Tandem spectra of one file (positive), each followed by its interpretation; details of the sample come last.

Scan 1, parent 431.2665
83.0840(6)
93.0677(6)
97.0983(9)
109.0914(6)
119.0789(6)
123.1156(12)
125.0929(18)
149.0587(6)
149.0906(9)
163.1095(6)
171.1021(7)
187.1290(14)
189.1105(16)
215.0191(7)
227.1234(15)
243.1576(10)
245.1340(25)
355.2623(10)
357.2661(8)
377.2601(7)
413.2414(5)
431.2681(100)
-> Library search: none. No formula scored well. Losses from the precursor: C2H2O3 to 357.2661. Small ions: 149.0906 C5H13N2O3+, 83.0840 C6H11+. Observed at 5.2 min.

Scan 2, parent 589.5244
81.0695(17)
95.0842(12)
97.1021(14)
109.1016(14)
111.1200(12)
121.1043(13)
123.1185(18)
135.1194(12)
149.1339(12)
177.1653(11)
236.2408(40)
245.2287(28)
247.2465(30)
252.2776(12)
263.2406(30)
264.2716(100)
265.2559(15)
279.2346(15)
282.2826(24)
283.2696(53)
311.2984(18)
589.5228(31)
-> Best ion formula, uncertain: C36H70NaO4+. This scan alone may not settle the call. Much of the strong signal is not assigned to this ion. Observed at 9.9 min.

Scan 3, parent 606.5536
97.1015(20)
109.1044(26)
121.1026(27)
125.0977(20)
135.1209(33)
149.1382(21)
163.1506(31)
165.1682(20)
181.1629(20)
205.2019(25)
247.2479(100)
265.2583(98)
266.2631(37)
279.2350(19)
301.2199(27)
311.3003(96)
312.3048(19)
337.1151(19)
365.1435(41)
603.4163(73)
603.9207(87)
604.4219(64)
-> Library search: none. No formula scored well. Small ions: 149.1382 C5H17N4O+, 121.1026 C9H13+, 97.1015 C7H13+. Observed at 9.2 min.

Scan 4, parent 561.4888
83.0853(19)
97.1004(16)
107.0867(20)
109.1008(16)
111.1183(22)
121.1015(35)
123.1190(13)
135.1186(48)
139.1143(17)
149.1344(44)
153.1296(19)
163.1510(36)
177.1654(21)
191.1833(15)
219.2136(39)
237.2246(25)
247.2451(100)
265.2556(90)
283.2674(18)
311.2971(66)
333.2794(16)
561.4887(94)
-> The ion is C36H65O4+. This scan alone may not settle the call. Estimated probability 0.91. Observed at 10.9 min.

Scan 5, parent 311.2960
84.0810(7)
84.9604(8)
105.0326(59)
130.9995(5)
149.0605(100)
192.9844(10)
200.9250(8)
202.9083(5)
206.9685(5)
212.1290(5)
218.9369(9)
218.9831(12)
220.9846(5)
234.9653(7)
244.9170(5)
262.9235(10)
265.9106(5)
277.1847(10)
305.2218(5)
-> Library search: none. Formula candidates: C20H39O2+ (score 0.23, explains 28%). Small ions: 84.0810 C5H10N+. Observed at 0.2 min.

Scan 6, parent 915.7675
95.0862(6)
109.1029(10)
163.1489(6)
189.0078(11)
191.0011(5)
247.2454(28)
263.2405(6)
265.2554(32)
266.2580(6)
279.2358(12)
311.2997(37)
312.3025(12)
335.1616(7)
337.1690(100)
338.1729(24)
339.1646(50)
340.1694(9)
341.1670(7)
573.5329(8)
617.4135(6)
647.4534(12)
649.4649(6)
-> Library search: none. No formula scored well. Small ions: 163.1489 C12H19+, 109.1029 C8H13+, 95.0862 C7H11+. Observed at 11.1 min.

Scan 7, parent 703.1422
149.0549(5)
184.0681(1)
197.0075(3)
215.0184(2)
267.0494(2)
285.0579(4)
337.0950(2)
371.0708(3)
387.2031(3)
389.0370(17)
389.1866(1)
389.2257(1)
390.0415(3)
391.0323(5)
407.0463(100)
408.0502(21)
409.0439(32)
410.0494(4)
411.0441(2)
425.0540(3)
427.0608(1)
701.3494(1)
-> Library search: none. Formula candidates: C22H31N4O22+ (score 0.28, explains 98%). Observed at 6.1 min.

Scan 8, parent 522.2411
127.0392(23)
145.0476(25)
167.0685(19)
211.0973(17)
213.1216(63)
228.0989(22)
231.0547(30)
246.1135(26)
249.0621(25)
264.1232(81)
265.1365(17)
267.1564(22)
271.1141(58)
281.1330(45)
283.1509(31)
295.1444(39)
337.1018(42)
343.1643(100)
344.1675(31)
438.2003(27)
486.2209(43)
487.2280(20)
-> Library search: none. No formula scored well. Losses from the precursor: 2 H2O to 486.2209. Observed at 3.0 min.

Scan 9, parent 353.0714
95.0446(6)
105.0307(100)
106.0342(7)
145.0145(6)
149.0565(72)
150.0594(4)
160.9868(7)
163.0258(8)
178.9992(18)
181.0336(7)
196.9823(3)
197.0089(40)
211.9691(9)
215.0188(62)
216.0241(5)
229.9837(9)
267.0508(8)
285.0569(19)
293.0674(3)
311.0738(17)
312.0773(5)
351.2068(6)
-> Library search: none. Formula candidates: C13H13N4O8+ (score 0.12, explains 85%). Observed at 6.1 min.

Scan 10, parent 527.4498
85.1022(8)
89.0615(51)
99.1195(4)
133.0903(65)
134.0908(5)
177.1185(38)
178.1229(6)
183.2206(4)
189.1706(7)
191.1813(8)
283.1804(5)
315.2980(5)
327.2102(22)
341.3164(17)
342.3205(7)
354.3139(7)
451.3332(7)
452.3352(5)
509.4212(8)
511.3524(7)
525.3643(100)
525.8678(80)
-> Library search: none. No formula scored well. Small ions: 89.0615 C4H9O2+, 85.1022 C6H13+. Observed at 7.7 min.

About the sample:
Species: Homo sapiens
Instrument: maXis
Preparation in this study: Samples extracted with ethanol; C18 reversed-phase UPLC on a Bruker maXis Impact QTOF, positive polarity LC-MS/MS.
Method: C18 RP-UPLC maXis Impact positive mode
Clinical group: healthy late preterm infant
Material: feces
Tags: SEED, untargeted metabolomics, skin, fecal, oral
